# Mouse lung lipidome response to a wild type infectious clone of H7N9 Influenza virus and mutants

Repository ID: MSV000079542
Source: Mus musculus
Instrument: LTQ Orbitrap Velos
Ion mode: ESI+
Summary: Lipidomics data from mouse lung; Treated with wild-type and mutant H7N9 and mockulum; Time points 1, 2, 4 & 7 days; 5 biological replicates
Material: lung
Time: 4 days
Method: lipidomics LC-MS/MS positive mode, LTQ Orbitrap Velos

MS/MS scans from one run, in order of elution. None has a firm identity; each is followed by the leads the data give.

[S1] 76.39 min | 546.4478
strong (>30%): 447.332 [C27H45NO4+•]
medium (5-30%): 529.429 528.494
weak (<5%): 486.527
ID: Tentative composition C34H60NO4+. This scan alone may not settle the call.

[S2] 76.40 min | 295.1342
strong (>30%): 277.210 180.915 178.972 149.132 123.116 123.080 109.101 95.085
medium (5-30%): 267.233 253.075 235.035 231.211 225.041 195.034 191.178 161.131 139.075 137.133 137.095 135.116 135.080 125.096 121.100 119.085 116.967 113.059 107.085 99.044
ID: Small ions: 149.132 C11H17+, 137.095 C9H13O+, 135.116 C10H15+, 135.080 C9H11O+, 125.096 C8H13O+, 123.116 C9H15+, 123.080 C8H11O+, 121.100 C9H13+, 119.085 C9H11+, 109.101 C8H13+, 107.085 C8H11+, 95.085 C7H11+.

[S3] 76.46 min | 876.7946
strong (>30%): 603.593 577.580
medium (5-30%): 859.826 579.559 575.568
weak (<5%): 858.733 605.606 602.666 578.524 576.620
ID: The ion is C55H106NO6+. This scan alone may not settle the call.

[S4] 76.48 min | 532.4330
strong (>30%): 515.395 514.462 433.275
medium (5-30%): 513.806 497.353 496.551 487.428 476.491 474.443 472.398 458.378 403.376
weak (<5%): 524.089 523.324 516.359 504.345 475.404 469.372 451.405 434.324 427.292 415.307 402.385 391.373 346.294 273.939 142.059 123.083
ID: Tentative composition C33H58NO4+.

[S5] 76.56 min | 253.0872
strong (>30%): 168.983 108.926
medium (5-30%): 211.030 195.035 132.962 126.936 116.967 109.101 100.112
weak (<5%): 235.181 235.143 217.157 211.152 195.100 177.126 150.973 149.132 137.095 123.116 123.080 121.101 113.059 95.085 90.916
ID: Small ions: 109.101 C8H13+.

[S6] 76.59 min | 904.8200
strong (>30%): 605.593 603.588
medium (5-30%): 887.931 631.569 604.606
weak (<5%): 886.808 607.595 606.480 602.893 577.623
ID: Tentative composition C57H108NO6+. The selected precursor is its M+2 isotope peak.

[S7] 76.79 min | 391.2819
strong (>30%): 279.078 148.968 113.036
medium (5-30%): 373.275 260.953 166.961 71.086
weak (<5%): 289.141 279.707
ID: Tentative composition C24H39O4+. Some main peaks are unassigned, so the spectrum may be mixed.

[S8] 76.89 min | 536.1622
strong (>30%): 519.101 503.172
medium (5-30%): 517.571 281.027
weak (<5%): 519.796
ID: Likely siloxane background ion. This scan alone may not settle the call.

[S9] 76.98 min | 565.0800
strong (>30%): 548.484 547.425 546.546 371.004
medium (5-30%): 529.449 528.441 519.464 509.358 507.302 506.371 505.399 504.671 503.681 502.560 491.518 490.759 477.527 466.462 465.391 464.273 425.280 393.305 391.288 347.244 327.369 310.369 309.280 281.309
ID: Tentative composition C16H27N2O16P2+.

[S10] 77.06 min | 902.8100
strong (>30%): 603.593
medium (5-30%): 885.901 605.604 604.371 601.589 [C41H77O2+]
weak (<5%): 884.866 867.811 629.611 602.589
ID: Tentative composition C57H108NO6+.

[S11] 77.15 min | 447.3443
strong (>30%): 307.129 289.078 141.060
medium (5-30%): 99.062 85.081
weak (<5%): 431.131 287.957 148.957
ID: Tentative composition C28H47O4+. This scan alone may not settle the call. Some main peaks are unassigned, so the spectrum may be mixed.

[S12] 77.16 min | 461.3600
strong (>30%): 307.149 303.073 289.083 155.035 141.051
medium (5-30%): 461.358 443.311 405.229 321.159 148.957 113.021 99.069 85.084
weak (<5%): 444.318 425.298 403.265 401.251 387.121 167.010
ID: Tentative composition C29H49O4+. This scan alone may not settle the call. Some main peaks are unassigned, so the spectrum may be mixed.

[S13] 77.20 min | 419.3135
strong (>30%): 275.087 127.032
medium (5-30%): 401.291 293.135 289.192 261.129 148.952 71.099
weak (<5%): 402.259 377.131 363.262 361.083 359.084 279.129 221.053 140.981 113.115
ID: The ion is C26H43O4+. This scan alone may not settle the call. Some main peaks are unassigned, so the spectrum may be mixed.

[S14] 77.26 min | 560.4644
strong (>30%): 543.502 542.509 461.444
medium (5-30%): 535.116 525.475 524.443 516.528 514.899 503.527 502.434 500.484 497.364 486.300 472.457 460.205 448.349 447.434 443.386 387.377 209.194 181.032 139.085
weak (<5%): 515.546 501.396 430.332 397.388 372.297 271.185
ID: The ion is C35H62NO4+. This scan alone may not settle the call.

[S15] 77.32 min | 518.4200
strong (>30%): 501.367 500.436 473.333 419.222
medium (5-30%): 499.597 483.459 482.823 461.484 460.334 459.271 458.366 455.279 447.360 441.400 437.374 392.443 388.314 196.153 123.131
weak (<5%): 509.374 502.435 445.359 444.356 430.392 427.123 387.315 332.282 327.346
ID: Tentative composition C32H56NO4+. This scan alone may not settle the call. Some main peaks are unassigned, so the spectrum may be mixed.

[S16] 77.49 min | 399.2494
strong (>30%): 299.176 [C16H28O3P+]
medium (5-30%): 381.366 299.836 255.163 199.054
weak (<5%): 382.302 341.236 273.210 129.002
ID: Likely Tri(butoxyethyl)phosphate, CCCCOCCOP(=O)(OCCOCCCC)OCCOCCCC (C18H39O7P, [M+H]+). Class: Organic phosphoric acids and derivatives. This scan alone may not settle the call.
Possible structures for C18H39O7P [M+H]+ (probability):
  0.77 Tri(butoxyethyl)phosphate, CCCCOCCOP(=O)(OCCOCCCC)OCCOCCCC
  0.23 not listed

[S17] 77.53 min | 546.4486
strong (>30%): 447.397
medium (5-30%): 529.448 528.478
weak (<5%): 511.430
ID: Candidate ion formulas, none certain: C34H60NO4+ (score 0.47, explains 53%).

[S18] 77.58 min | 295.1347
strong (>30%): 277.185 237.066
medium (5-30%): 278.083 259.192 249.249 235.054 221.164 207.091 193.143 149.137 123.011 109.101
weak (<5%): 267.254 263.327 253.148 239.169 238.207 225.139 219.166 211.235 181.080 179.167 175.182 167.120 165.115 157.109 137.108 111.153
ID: Likely siloxane background ion. This scan alone may not settle the call.

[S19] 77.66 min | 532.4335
strong (>30%): 515.406 [C33H55O4+ (loss of NH3)] 514.468 433.399
medium (5-30%): 497.366 487.397 475.422 474.366 472.429 469.309 458.371 402.423
weak (<5%): 523.363 516.784 504.724 496.267 470.365 456.284 432.735 430.275 427.398 417.219 415.033 381.247 369.224 350.298 340.043 177.070 175.133
ID: Tentative composition C33H58NO4+.
